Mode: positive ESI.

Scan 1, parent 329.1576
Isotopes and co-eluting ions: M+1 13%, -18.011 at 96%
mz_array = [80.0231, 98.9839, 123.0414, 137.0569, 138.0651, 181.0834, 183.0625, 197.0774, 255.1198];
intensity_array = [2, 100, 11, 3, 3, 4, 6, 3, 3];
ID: Ranked ion formulas (unconfirmed): C14H26NaO7+, score 0.15. tR 10.8 min. Energy setting: 35.

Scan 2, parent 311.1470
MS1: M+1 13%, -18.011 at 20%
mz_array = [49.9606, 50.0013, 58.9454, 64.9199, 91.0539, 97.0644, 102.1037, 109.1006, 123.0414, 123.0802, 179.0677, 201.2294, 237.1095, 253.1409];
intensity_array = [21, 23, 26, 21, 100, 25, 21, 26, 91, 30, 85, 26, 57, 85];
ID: C14H24NaO6+; most likely C14H24O6 as [M+Na]+. No structure assigned. This scan alone may not settle the call. tR 10.8 min. Energy setting: 35.
Annotated peaks: 91.0539 = C7H7+ | 97.0644 = C6H9O+ | 109.1006 = C8H13+ | 123.0414 = C5H8NaO2+ (C9H16O4 lost) | 123.0802 = C8H11O+ (C6H13NaO5 lost) | 179.0677 = C8H12NaO3+ (C6H12O3 lost) | 237.1095 = C11H18NaO4+ (C3H6O2 lost) | 253.1409 = C12H22NaO4+ (C2H2O2 lost)

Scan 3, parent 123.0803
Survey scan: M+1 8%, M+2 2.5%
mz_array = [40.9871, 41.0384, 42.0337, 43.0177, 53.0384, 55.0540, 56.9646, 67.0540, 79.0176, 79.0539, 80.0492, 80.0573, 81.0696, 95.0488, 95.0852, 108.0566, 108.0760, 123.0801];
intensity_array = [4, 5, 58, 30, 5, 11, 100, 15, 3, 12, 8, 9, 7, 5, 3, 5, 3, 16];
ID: C8H11O+; most likely C8H10O as [M+H]+. No structure assigned. Much of the strong signal is not assigned to this ion. tR 10.8 min. Energy setting: 45.

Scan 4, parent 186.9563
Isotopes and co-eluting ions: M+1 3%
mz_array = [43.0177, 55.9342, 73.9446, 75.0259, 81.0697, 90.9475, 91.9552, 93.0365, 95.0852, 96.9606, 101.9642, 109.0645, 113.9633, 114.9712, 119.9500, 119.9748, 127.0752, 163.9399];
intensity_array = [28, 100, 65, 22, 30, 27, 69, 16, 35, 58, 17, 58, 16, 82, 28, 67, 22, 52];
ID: Reads as inorganic or metal-containing ion. tR 10.8 min. Energy setting: 20.

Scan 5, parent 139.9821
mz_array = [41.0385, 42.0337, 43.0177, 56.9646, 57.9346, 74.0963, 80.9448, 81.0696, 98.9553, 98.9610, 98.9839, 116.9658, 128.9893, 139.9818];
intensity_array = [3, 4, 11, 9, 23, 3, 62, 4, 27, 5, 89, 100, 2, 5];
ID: Reads as inorganic or metal-containing ion. tR 10.8 min. Energy setting: 35.

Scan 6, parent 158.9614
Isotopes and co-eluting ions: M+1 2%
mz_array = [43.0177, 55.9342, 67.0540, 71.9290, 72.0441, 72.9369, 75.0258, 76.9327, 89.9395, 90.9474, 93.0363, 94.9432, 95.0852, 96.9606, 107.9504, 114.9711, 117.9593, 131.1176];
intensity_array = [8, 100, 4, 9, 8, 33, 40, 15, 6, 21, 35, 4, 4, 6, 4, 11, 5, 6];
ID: Probably not a sample metabolite as such: iron adduct ion, FeC3H5NO3+. tR 10.9 min. Energy setting: 35.

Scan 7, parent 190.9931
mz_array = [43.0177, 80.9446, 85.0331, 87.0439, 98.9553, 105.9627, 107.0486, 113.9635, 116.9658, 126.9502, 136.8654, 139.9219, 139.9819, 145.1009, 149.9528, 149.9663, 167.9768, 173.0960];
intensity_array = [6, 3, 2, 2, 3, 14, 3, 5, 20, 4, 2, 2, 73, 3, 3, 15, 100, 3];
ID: Reads as inorganic or metal-containing ion. tR 10.9 min. Energy setting: 20.

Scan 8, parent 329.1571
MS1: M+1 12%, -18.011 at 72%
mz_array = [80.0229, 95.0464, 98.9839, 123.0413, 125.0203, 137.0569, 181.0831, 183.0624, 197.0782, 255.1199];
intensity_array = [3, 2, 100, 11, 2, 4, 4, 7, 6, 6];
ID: Ion formula probably C14H26NaO7+. This ion alone may not settle the call. tR 10.9 min. Energy setting: 35.
Annotated peaks: 123.0413 = C5H8NaO2+ | 181.0831 = C8H14NaO3+ (C6H12O4 lost) | 183.0624 = C7H12NaO4+ (C7H14O3 lost) | 197.0782 = C8H14NaO4+ (C6H12O3 lost) | 255.1199 = C11H20NaO5+ (C3H6O2 lost)

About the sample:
Sample origin: Homo sapiens
Mass spectrometer: Thermo Orbitrap Fusion Lumos Tribrid
Study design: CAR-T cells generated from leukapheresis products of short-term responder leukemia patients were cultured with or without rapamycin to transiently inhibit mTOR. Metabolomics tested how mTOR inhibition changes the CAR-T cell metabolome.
Run details: method: reversed-phase positive mode; health: leukemia, short-term responder to CD19 CAR T therapy; material: CAR-T cells; treatment: untreated control
Project: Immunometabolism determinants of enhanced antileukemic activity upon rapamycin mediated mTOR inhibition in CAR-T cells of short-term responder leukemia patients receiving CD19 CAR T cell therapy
